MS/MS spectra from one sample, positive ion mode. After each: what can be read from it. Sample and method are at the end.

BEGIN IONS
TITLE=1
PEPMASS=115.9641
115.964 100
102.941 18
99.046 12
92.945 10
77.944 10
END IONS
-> Reads as inorganic or metal-containing ion. Confidence 0.65. Retention 10.3 min.

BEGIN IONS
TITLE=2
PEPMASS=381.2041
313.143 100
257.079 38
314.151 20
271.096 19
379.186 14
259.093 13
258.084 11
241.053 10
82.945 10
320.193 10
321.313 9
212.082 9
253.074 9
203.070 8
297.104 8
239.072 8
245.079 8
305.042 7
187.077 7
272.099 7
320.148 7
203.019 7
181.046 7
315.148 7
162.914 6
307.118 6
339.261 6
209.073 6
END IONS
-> Tentative composition C22H30NaO4+. Retention 10.1 min.

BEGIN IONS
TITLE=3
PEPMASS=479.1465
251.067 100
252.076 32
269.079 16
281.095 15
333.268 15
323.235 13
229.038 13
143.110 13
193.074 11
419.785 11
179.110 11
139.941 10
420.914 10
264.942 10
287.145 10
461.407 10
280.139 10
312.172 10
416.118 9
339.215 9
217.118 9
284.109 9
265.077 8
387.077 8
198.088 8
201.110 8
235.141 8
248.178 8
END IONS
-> The ion is C28H24NaO6+. This scan alone may not settle the call. Confidence 0.97. Retention 10.3 min.
Peaks:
269.079 = C14H14NaO4+
252.076 = C14H13NaO3+•
251.067 = C14H12NaO3+

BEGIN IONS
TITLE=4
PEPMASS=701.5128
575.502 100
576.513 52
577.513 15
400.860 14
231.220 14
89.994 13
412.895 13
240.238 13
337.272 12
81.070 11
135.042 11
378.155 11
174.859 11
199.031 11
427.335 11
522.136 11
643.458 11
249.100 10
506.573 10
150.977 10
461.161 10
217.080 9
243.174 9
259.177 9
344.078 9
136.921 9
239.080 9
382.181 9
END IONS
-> [M+H]+ of C39H73O8P; probably 1-palmitoyl-2-linoleoyl-glycero-3-phosphoethanol, CCCCCC=CCC=CCCCCCCCC(=O)OC(COC(=O)CCCCCCCCCCCCCCC)COP(=O)(O)OCC or a near isomer. Confidence 0.74. Retention 10.0 min.
Candidates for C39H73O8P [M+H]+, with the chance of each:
15% 1-palmitoyl-2-linoleoyl-glycero-3-phosphoethanol, CCCCCC=CCC=CCCCCCCCC(=O)OC(COC(=O)CCCCCCCCCCCCCCC)COP(=O)(O)OCC
10% CCCCCCCC=CCCCCCCCC(=O)OCC(COP(=O)(O)OCC)OC(=O)CCCCCCCC=CCCCCCCC
7% CCCC=CCCCCCCCC(=O)OCC(COP(=O)(O)OCC)OC(=O)CCCCCCCCCC=CCCCCCCCCC
4% CCCCCCC=CCC=CCCCCCCCCCC(=O)OC(COC(=O)CCCCCCCCCCCC)COP(=O)(O)OCC
4% CCCCCC=CCCCCCCCC(=O)OCC(COP(=O)(O)OCC)OC(=O)CCCCCCCC=CCCCCCCCCC
60% other
Peaks:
576.513 = C37H68O4+•
575.502 = C37H67O4+
427.335 = C25H48O3P+
337.272 = C21H37O3+
243.174 = C17H23O+
81.070 = C6H9+

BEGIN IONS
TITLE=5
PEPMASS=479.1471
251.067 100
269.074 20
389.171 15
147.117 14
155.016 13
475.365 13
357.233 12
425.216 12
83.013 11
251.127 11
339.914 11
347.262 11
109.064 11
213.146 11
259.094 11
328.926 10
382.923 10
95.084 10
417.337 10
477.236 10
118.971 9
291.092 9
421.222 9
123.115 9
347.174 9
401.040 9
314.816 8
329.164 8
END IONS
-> The ion is C28H24NaO6+. This scan alone may not settle the call. Confidence 0.97. Retention 10.3 min.
Peaks:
259.094 = C13H16NaO4+
251.067 = C14H12NaO3+
147.117 = C11H15+
109.064 = C7H9O+
83.013 = C4H3O2+

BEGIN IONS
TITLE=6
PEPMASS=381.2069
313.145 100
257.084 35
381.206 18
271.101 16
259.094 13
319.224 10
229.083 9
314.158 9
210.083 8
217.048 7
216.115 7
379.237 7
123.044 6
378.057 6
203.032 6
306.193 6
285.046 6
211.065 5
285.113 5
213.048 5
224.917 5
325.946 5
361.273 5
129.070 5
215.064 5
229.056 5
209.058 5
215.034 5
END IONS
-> The ion is C24H29O4+. This scan alone may not settle the call. Retention 10.1 min.

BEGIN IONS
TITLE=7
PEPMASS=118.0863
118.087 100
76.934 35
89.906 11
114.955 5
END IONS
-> Tentative composition C5H12NO2+. Retention 10.3 min.

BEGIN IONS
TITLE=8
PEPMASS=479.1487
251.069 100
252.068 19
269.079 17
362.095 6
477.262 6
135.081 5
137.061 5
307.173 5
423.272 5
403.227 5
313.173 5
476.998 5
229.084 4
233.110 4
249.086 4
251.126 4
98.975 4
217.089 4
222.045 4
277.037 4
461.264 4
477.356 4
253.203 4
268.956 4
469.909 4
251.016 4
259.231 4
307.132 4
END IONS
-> Tentative composition C28H24NaO6+. This scan alone may not settle the call. Confidence 0.76. Retention 10.3 min.
Peaks:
251.069 = C16H11O3+
229.084 = C12H14NaO3+
135.081 = C9H11O+

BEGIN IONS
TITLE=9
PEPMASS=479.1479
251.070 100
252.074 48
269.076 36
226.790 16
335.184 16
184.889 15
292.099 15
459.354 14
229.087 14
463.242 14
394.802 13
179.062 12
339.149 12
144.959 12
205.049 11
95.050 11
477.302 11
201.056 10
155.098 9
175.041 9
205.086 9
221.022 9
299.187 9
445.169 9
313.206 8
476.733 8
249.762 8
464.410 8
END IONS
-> The ion is C28H24NaO6+. This scan alone may not settle the call. Retention 10.4 min.

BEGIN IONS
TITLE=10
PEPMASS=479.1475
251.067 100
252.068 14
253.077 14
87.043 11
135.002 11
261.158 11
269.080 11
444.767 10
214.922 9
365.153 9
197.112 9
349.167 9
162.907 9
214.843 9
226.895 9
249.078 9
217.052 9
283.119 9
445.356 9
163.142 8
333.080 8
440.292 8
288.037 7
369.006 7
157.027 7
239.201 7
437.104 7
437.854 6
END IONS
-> The ion is C28H24NaO6+. This scan alone may not settle the call. Confidence 0.93. Retention 10.2 min.
Peaks:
251.067 = C14H12NaO3+
157.027 = C8H6NaO2+
87.043 = C4H7O2+

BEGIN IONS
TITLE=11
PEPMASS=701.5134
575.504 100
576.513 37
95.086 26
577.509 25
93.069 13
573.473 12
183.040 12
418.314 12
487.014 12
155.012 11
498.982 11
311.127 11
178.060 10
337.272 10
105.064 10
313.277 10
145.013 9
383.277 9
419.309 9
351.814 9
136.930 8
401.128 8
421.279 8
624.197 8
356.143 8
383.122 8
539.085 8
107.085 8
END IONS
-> [M+H]+ of C39H73O8P; probably 1-palmitoyl-2-linoleoyl-glycero-3-phosphoethanol, CCCCCC=CCC=CCCCCCCCC(=O)OC(COC(=O)CCCCCCCCCCCCCCC)COP(=O)(O)OCC or a near isomer. Confidence 0.74. Retention 10.1 min.
Candidates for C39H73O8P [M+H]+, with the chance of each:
20% 1-palmitoyl-2-linoleoyl-glycero-3-phosphoethanol, CCCCCC=CCC=CCCCCCCCC(=O)OC(COC(=O)CCCCCCCCCCCCCCC)COP(=O)(O)OCC
11% CCCCCC=CCC=CCCCCCCCC(=O)OCC(COP(=O)(O)OCC)OC(=O)CCCCCCCCCCCCCCC
4% CCCCCC=CCC=CCCCCCCCCCCCC(=O)OC(COC(=O)CCCCCCCCCCC)COP(=O)(O)OCC
4% CCCCCC=CCC=CCCCCCCCCCC(=O)OC(COC(=O)CCCCCCCCCCCCC)COP(=O)(O)OCC
3% CCCCCCC=CCC=CCCCCCCCCCC(=O)OC(COC(=O)CCCCCCCCCCCC)COP(=O)(O)OCC
58% other
Peaks:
576.513 = C37H68O4+•
575.504 = C37H67O4+
383.277 = C22H39O5+
337.272 = C21H37O3+
145.013 = C5H5O5+
107.085 = C8H11+
95.086 = C7H11+
93.069 = C7H9+

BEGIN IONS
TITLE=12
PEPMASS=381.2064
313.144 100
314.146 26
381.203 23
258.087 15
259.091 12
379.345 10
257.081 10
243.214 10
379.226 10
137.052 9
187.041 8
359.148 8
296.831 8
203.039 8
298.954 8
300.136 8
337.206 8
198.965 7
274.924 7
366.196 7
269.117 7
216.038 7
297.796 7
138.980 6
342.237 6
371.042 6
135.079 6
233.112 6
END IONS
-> Tentative composition C24H29O4+. Confidence 0.54. Retention 10.1 min.
Peaks:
381.203 = precursor
313.144 = C19H21O4+
269.117 = C17H17O3+
257.081 = C15H13O4+

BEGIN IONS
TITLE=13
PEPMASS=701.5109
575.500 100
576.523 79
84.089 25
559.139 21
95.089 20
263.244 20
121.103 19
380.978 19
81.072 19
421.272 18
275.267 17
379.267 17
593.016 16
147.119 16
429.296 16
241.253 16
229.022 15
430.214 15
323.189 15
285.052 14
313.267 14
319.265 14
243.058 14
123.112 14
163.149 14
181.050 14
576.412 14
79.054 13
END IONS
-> C39H74O8P+; most likely C39H73O8P as [M+H]+. No structure assigned. Retention 10.1 min.

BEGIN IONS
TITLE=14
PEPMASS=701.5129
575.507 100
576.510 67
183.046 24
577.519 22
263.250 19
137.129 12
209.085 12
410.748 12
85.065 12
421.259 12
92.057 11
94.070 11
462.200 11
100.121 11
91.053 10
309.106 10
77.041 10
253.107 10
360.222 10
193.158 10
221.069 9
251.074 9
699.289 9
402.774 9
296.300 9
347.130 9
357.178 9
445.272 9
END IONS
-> Tentative composition C39H74O8P+. Retention 10.1 min.

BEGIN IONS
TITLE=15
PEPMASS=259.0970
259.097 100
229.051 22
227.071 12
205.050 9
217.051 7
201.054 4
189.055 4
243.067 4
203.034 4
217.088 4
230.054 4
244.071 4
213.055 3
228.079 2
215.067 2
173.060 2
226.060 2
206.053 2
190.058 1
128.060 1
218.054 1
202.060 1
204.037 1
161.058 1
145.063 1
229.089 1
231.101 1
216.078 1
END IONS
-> Neutral losses: CH4O to 227.071, C2H6O to 213.055, C4H8 to 203.034. Retention 10.3 min.

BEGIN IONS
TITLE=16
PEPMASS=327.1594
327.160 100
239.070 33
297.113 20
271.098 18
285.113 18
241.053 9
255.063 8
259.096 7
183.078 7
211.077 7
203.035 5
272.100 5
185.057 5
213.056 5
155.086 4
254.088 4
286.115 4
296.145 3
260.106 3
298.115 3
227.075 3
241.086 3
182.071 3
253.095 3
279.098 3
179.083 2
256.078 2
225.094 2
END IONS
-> C20H23O4+; most likely C20H22O4 as [M+H]+. No structure assigned. This scan alone may not settle the call. Confidence 0.76. Retention 10.3 min.
Candidates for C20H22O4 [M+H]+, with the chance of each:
6% Dehydrodieugenol, C=CCc1cc(OC)c(O)c(-c2cc(CC=C)cc(OC)c2O)c1
5% CC=CCc1c(C=Cc2ccc(O)c(OC)c2)cc(O)cc1OC
4% Dentatin, C=CC(C)(C)c1c2c(c(OC)c3ccc(=O)oc13)C=CC(C)(C)O2
85% other
Peaks:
327.160 = precursor
297.113 = C18H17O4+
285.113 = C17H17O4+
271.098 = C16H15O4+
259.096 = C15H15O4+
241.086 = C15H13O3+
239.070 = C15H11O3+
155.086 = C12H11+

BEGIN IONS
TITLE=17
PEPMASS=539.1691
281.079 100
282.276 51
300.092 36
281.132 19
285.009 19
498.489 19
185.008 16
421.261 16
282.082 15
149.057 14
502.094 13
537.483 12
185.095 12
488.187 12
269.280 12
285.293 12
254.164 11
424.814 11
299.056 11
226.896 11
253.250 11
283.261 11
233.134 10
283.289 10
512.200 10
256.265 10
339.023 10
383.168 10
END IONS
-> The ion is C30H28NaO8+. This scan alone may not settle the call. Retention 10.4 min.

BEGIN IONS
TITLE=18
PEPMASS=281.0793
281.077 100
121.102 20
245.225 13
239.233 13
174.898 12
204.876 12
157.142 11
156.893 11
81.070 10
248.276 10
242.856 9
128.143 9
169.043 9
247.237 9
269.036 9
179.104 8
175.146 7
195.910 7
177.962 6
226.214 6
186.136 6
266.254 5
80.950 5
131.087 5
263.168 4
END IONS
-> Tentative composition C15H14NaO4+. This scan alone may not settle the call. Retention 10.4 min.

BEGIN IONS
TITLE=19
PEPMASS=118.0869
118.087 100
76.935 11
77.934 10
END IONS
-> Tentative composition C5H12NO2+. This scan alone may not settle the call. Retention 10.2 min.

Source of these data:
Acquired on: maXis 4G
Sample: method: maXis 4G LC-MS; run type: blank
Study: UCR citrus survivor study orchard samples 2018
